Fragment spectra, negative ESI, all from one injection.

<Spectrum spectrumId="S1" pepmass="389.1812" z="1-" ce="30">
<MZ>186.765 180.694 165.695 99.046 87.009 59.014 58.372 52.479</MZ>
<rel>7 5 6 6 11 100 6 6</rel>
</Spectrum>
Ion formula C18H29O9-; adduct and structure open. The spectrum may be mixed. tR 9.9 min.
Fragment ions: 99.046 = C5H7O2- | 87.009 = C3H3O3- | 59.014 = C2H3O2-

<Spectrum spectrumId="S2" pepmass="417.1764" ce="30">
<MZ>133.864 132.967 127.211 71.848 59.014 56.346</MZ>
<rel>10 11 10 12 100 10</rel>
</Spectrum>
Ion formula C19H29O10-; adduct and structure open. A better scan would help confirm this. The spectrum may be mixed. tR 10.5 min.
Fragment ions: 59.014 = C2H3O2-

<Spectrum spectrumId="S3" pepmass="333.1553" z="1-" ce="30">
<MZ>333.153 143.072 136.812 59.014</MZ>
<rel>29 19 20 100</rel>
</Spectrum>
Ion formula C15H25O8-; adduct and structure open. A better scan would help confirm this. tR 10.2 min.
Fragment ions: 333.153 = C15H25O8- precursor | 143.072 = C7H11O3- | 59.014 = C2H3O2-

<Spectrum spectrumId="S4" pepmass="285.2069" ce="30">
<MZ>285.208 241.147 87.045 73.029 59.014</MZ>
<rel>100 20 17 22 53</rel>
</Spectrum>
Ion C16H29O4-, likely [M-H]- of C16H30O4; structure open. The spectrum may be mixed. tR 10.7 min.
Fragment ions: 285.208 = C16H29O4- precursor | 87.045 = C4H7O2- | 73.029 = C3H5O2- | 59.014 = C2H3O2-

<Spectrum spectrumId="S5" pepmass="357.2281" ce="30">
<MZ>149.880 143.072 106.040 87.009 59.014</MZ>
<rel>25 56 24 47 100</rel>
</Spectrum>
Tentative composition C19H33O6-. The spectrum may be mixed. tR 10.3 min.
Fragment ions: 143.072 = C7H11O3- | 87.009 = C3H3O3- | 59.014 = C2H3O2-

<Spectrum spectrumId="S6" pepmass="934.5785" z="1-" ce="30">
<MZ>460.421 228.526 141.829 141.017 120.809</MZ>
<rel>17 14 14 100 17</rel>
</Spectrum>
Tentative composition C49H86NNaO12P-. Another ion of the same compound would help confirm this. tR 10.4 min.
Fragment ions: 141.017 = C4H6NaO4-

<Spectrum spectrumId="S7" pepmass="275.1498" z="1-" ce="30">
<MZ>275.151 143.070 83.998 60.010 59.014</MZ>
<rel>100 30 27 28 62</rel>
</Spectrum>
Tentative composition C13H23O6-. tR 9.9 min.

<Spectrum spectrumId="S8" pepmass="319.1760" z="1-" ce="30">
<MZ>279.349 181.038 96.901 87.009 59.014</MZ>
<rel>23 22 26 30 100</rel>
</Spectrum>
Tentative composition C15H27O7-. tR 10.8 min.
Fragment ions: 87.009 = C3H3O3- | 59.014 = C2H3O2-

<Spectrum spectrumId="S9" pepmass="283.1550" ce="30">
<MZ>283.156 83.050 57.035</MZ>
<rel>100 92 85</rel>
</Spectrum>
Ion formula C15H23O5-; adduct and structure open. A better scan would help confirm this. The spectrum may be mixed. tR 10.5 min.
Fragment ions: 283.156 = C15H23O5- precursor | 83.050 = C5H7O- | 57.035 = C3H5O-

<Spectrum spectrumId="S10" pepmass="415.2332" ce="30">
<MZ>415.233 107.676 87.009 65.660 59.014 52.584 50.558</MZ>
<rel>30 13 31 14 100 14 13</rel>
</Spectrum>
Ion formula C21H35O8-; adduct and structure open. The spectrum may be mixed. tR 10.6 min.
Fragment ions: 415.233 = C21H35O8- precursor | 87.009 = C3H3O3- | 59.014 = C2H3O2-

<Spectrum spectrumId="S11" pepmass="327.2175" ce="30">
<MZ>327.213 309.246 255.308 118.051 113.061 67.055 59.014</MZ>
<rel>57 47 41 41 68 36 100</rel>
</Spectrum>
Tentative composition C18H31O5-. A better scan would help confirm this. The spectrum may be mixed. tR 10.0 min.
Fragment ions: 113.061 = C6H9O2- | 67.055 = C5H7- | 59.014 = C2H3O2-

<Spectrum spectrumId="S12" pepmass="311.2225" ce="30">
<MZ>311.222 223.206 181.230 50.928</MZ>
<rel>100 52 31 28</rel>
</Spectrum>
Tentative composition C18H31O4-. The spectrum may be mixed. tR 9.9 min.

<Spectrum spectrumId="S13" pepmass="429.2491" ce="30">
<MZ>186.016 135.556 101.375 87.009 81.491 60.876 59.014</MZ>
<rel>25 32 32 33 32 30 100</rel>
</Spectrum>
Tentative composition C22H37O8-. The spectrum may be mixed. tR 10.9 min.
Fragment ions: 186.016 = C7H6O6-• | 87.009 = C3H3O3- | 59.014 = C2H3O2-

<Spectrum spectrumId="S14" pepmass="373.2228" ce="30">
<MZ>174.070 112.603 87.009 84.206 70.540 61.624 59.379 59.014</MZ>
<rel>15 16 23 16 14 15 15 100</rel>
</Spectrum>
Tentative composition C19H33O7-. The spectrum may be mixed. tR 10.7 min.
Fragment ions: 87.009 = C3H3O3- | 59.014 = C2H3O2-

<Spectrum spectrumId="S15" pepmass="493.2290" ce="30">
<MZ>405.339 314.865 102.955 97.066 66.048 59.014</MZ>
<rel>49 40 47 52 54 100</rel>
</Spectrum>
Tentative composition C22H37O12-. Another ion of the same compound would help confirm this. The spectrum may be mixed. tR 10.1 min.
Fragment ions: 97.066 = C6H9O- | 59.014 = C2H3O2-

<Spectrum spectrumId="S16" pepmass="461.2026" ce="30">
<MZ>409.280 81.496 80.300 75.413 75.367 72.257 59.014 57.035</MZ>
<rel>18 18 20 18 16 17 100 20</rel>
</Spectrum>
Ion formula C21H33O11-; adduct and structure open. A better scan would help confirm this. The spectrum may be mixed. tR 9.9 min.
Fragment ions: 59.014 = C2H3O2- | 57.035 = C3H5O-

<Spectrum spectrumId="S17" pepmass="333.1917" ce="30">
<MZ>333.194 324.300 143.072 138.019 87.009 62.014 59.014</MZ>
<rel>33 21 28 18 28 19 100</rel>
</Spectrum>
Tentative composition C16H29O7-. A better scan would help confirm this. The spectrum may be mixed. tR 9.8 min.
Fragment ions: 333.194 = C16H29O7- precursor | 143.072 = C7H11O3- | 87.009 = C3H3O3- | 59.014 = C2H3O2-

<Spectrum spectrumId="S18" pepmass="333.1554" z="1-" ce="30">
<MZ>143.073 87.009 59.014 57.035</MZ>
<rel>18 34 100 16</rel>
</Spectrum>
Ion formula C15H25O8-; adduct and structure open. A better scan would help confirm this. tR 10.0 min.
Fragment ions: 87.009 = C3H3O3- | 59.014 = C2H3O2- | 57.035 = C3H5O-

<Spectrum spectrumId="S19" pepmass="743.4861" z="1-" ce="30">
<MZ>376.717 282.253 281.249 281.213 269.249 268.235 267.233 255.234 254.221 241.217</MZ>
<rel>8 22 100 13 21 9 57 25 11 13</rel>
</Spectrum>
Tentative composition C40H72O10P-. tR 10.7 min.
Fragment ions: 281.249 = C18H33O2- | 281.213 = C17H29O3- | 269.249 = C17H33O2- | 267.233 = C17H31O2- | 255.234 = C16H31O2- | 241.217 = C15H29O2-

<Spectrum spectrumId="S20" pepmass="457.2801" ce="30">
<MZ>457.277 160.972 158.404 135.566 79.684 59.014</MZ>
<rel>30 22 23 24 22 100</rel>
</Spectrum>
Ion formula C24H41O8-; adduct and structure open. A better scan would help confirm this. The spectrum may be mixed. tR 10.3 min.
Fragment ions: 457.277 = C24H41O8- precursor | 160.972 = C4HO7- | 59.014 = C2H3O2-

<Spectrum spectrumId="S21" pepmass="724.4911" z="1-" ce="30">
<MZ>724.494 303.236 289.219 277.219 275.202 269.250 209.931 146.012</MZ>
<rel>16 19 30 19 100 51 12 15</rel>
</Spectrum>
Ion C40H71NO8P-, likely [M-H]- of C40H72NO8P; structure open. tR 10.5 min.

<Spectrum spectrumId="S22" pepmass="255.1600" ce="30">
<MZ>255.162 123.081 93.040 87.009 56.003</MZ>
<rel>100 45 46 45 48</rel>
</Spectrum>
Tentative composition C14H23O4-. The spectrum may be mixed. tR 10.6 min.

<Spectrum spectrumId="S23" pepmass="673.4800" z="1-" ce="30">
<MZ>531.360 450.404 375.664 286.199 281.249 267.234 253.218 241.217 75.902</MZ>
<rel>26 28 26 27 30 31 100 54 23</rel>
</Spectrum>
Tentative composition C37H70O8P-. tR 10.3 min.
Fragment ions: 281.249 = C18H33O2- | 253.218 = C16H29O2- | 241.217 = C15H29O2-
Ranked candidates for C37H71O8P [M-H]-: 0.11 CCCCCCCCC=CCCCCCCCC(=O)OC(COC(=O)CCCCCCCCCCCCCC)COP(=O)(O)OC | 0.05 CCCCCCCC=CCCCCCCCC(=O)OC(COC(=O)CCCCCCCCCCCCCC)COP(=O)(O)OCC | 0.84 none of these

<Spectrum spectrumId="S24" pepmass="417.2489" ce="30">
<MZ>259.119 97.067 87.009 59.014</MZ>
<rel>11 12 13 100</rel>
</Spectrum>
Tentative composition C21H37O8-. The spectrum may be mixed. tR 9.7 min.
Fragment ions: 259.119 = C12H19O6- | 97.067 = C6H9O- | 87.009 = C3H3O3- | 59.014 = C2H3O2-

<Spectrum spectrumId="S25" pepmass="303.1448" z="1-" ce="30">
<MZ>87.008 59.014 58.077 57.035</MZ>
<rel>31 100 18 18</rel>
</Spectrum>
Tentative composition C14H23O7-. The spectrum may be mixed. tR 9.8 min.
Fragment ions: 87.008 = C3H3O3- | 59.014 = C2H3O2- | 57.035 = C3H5O-

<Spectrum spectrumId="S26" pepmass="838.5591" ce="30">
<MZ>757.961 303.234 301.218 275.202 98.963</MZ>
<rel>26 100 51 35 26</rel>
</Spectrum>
Tentative composition C46H81NO10P-. tR 10.3 min.

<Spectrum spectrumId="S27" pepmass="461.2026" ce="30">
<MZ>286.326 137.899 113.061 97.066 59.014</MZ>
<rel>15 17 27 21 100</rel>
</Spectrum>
Tentative composition C21H33O11-. The spectrum may be mixed. tR 10.6 min.
Fragment ions: 113.061 = C6H9O2- | 97.066 = C6H9O- | 59.014 = C2H3O2-

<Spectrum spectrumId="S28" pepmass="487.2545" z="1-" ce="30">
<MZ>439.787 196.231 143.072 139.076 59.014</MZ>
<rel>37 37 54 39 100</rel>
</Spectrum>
Tentative composition C24H39O10-. The spectrum may be mixed. tR 10.7 min.
Fragment ions: 143.072 = C7H11O3- | 139.076 = C8H11O2- | 59.014 = C2H3O2-

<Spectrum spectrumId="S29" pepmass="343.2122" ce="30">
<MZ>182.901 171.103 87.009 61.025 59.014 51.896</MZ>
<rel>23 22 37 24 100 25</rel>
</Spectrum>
Tentative composition C18H31O6-. The spectrum may be mixed. tR 9.7 min.
Fragment ions: 171.103 = C9H15O3- | 87.009 = C3H3O3- | 59.014 = C2H3O2-

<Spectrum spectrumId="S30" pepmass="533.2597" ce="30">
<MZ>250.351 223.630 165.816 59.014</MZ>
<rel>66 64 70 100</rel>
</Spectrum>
Tentative composition C25H41O12-. Another ion of the same compound would help confirm this. Some main peaks are unassigned, so the spectrum may be mixed. The spectrum may be mixed. tR 9.8 min.

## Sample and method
Sample origin: Caenorhabditis elegans
Instrument: Thermo Orbitrap ID-X Tribrid
Sample: genotype: osm-8(dr170) ptr-23(dr180) double mutant; medium: NGM plates with OP50, 51 mM NaCl; method: negative mode lipidomics, C18; time: day 1 adult; material: whole worms (day 1 adults); sample source: C.Elegans tissue
Data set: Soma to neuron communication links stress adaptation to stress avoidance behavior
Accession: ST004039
